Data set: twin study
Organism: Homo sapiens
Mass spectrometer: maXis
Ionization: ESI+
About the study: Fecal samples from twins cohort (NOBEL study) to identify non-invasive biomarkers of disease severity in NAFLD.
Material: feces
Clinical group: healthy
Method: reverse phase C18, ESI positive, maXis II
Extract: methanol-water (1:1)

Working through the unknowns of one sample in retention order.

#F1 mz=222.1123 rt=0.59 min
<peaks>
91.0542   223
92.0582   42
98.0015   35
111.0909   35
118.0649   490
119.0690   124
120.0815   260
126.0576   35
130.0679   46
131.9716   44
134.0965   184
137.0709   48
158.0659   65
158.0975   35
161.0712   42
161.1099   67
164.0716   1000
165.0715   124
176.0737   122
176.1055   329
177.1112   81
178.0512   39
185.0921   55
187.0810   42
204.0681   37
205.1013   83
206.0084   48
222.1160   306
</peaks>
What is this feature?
Composition C12H16NO3+; not identified further. A better scan would help confirm this.

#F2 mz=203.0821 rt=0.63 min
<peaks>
85.0636   36
86.0974   57
97.0758   34
100.0366   36
101.0243   31
113.1084   42
116.0515   24
117.0557   35
130.0644   38 [C9H8N+ (loss of C2H3NO2)]
131.0512   35
132.0776   24
132.1004   73
132.1205   34
138.0528   27
141.0620   32
146.0601   26 [C9H8NO+ (loss of C2H3NO)]
148.1000   30
158.9857   22
161.0017   28
163.0171   32
168.0797   27
169.0826   27
170.0862   34
175.0488   38
185.0712   438 [C11H9N2O+ (loss of H2O)]
185.1247   22
188.8577   40
203.0808   1000 [precursor]
</peaks>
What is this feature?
C11H11N2O2+; most likely C11H10N2O2 as [M+H]+. No structure assigned. Estimated probability 0.84.
Chance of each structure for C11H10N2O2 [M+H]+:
  Vasicinone, O=c1c2ccccc2nc2n1CCC2O 0.22
  something else 0.78

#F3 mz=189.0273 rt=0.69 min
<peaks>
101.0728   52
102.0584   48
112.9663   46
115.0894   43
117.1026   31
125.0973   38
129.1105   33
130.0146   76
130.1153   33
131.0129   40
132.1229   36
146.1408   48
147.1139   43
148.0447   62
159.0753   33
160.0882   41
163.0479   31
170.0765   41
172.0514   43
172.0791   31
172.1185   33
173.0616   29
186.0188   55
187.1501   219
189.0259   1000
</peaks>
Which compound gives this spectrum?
Ion formula probably C7H6N2NaO3+. Another ion of the same compound would help confirm this.

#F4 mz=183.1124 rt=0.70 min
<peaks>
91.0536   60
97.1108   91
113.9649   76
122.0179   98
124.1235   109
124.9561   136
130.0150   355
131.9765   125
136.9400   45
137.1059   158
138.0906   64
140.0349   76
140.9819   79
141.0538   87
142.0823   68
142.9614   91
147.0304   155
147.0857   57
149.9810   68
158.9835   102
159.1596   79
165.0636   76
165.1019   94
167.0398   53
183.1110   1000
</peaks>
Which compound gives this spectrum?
Neutral losses: H2O to 165.1019, CH3NO to 138.0906, CH2O2 to 137.1059. Small ions: 91.0536 C7H7+. Often a marker: 91.0536 (benzyl or tropylium); isomers are possible.

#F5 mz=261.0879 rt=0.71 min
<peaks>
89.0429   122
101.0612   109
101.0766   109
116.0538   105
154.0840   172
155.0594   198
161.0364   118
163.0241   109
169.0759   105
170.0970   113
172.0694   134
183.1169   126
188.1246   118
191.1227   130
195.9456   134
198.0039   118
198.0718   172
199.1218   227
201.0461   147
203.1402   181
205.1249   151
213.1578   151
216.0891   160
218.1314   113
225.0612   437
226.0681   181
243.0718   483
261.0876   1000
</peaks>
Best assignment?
No annotation.

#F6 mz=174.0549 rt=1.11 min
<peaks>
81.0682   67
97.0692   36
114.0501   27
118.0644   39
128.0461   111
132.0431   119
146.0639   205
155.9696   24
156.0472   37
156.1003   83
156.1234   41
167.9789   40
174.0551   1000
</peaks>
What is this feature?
C10H8NO2+; most likely C10H7NO2 as [M+H]+. No structure assigned.

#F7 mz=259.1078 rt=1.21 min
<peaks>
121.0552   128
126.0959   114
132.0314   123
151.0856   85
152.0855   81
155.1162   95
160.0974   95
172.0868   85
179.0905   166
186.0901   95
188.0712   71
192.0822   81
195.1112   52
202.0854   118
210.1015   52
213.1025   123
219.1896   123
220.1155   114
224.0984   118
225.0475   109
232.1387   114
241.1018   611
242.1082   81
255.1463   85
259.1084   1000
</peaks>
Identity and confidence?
Ion formula probably C14H15N2O3+. Much of the strong signal is not assigned to this ion.

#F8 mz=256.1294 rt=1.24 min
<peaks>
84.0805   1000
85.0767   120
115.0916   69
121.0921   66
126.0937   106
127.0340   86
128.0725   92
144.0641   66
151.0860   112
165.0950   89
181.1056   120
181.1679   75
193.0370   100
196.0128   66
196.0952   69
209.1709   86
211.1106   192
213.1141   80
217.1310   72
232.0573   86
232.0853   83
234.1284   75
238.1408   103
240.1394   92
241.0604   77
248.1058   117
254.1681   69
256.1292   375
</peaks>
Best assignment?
Small ions: 85.0767 C4H9N2+, 84.0805 C5H10N+. Often a marker: 84.0805 (lysine or pipecolate immonium); isomers are possible.

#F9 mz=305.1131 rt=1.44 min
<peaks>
145.0612   109 [C5H9N2O3+]
159.0661   133
168.0789   127 [C9H12O3+•]
169.0536   102
170.0593   260 [C11H8NO+]
171.0768   110 [C7H11N2O3+]
172.0751   1000 [C11H10NO+]
173.0819   138
183.0673   252 [C12H9NO+•]
196.0767   128
197.0823   111 [C13H11NO+•]
198.0551   178 [C12H8NO2+]
198.0911   163 [C13H12NO+]
200.0734   202
200.1067   965 [C13H14NO+]
201.1088   160
217.1323   630 [C13H17N2O+ (loss of C2O4)]
224.0701   184 [C14H10NO2+ (loss of CH7NO3)]
226.0502   172 [C13H8NO3+ (loss of C2H9NO2)]
226.0864   419 [C14H12NO2+ (loss of CH5NO3)]
242.0456   115 [C13H8NO4+ (loss of C2H9NO)]
252.0682   125
261.1228   417 [C14H17N2O3+ (loss of CO2)]
269.0910   154 [C15H13N2O3+ (loss of 2 H2O)]
270.0780   755
271.0804   164
288.0833   177
305.1117   820 [precursor]
</peaks>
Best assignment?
C15H17N2O5+; most likely C15H16N2O5 as [M+H]+. No structure assigned. A better scan would help confirm this. Estimated probability 0.74.

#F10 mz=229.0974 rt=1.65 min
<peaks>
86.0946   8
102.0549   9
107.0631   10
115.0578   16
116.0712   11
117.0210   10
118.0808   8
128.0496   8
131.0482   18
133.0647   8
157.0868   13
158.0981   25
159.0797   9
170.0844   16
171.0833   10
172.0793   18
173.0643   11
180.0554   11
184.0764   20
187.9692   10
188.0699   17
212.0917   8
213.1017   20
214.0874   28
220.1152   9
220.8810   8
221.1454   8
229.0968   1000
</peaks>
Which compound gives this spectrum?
Neutral losses: CH3NO to 184.0764. Small ions: 128.0496 C9H6N+.

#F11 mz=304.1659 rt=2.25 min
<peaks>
86.0996   114
117.0603   91
118.0638   96
130.0682   111
132.0808   267 [C9H10N+]
142.0636   98
144.0800   295 [C10H10N+]
159.0912   877 [C10H11N2+]
160.0829   81
170.0582   107
180.1018   587 [C10H14NO2+]
186.1230   72 [C8H16N3O2+]
188.0711   361 [C11H10NO2+]
189.0738   189
194.1176   837 [C11H16NO2+]
203.1374   97
205.0978   896 [C11H13N2O2+ (loss of C5H9NO)]
206.1021   87
258.1604   119 [C15H20N3O+ (loss of CH2O2)]
259.1449   84 [C15H19N2O2+ (loss of CH3NO)]
286.0365   86
287.1386   1000 [C16H19N2O3+ (loss of NH3)]
288.1397   153
297.1623   73
301.1153   75
302.1477   148
302.2141   78
304.1654   844 [precursor]
</peaks>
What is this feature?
[M+H]+ of C16H21N3O3; a weak lead is tryptophylvaline, CC(C)C(NC(=O)C(N)Cc1c[nH]c2ccccc12)C(=O)O or something close to it. Estimated probability 0.52.
Chance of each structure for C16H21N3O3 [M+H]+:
  tryptophylvaline, CC(C)C(NC(=O)C(N)Cc1c[nH]c2ccccc12)C(=O)O 0.52
  Val-trp, CC(C)C(N)C(=O)NC(Cc1c[nH]c2ccccc12)C(=O)O 0.11
  something else 0.37

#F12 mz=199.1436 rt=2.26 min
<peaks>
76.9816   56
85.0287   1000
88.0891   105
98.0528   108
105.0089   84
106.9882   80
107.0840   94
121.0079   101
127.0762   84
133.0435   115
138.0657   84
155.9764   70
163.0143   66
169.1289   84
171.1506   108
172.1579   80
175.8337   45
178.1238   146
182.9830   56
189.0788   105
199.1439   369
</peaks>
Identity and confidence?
Small ions: 85.0287 C4H5O2+.

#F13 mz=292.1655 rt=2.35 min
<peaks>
84.0805   132 [C5H10N+]
146.0553   115 [C4H8N3O3+]
149.0610   112
153.1140   86
163.0885   92
164.1311   89
165.1015   1000 [C9H13N2O+]
166.1054   169
173.1329   86 [C13H17+]
175.0951   80
176.1093   138
179.0805   92 [C9H11N2O2+]
199.0948   132 [C8H13N3O3+•]
200.1044   95
202.1193   221 [C8H16N3O3+ (loss of C7H6)]
203.1052   100 [C11H13N3O+•]
214.1243   126
230.1171   100 [C14H16NO2+ (loss of CH6N2O)]
231.1508   501
232.1523   132
233.1669   97
244.1242   109
246.1549   123
248.0959   80
275.1414   221
277.1107   95
282.1313   115
290.1420   95
</peaks>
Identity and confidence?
C15H22N3O3+; most likely C15H21N3O3 as [M+H]+. No structure assigned. Estimated probability 0.83.

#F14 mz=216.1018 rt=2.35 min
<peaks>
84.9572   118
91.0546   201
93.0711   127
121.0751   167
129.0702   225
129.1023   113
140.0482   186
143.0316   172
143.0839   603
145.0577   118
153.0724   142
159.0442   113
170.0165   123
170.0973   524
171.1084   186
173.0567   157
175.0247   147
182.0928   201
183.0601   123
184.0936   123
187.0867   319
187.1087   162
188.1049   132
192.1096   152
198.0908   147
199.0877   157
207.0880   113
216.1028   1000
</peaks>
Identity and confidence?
Ion formula probably C13H14NO2+. Much of the strong signal is not assigned to this ion.

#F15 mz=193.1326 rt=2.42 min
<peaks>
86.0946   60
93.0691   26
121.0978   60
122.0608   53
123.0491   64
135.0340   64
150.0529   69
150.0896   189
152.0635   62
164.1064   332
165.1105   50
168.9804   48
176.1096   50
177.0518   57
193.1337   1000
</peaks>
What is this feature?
Small ions: 122.0608 C7H8NO+, 93.0691 C7H9+.
